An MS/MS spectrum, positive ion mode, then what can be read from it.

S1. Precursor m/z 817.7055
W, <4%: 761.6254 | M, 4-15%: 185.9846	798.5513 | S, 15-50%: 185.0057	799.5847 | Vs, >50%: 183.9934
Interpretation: Best ion formula, uncertain: C47H96N2O6P+. What was isolated is the M+2 isotope of that ion. RT = 1412 s

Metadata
Source: Homo sapiens
Instrument: LTQ Velos ETD
Study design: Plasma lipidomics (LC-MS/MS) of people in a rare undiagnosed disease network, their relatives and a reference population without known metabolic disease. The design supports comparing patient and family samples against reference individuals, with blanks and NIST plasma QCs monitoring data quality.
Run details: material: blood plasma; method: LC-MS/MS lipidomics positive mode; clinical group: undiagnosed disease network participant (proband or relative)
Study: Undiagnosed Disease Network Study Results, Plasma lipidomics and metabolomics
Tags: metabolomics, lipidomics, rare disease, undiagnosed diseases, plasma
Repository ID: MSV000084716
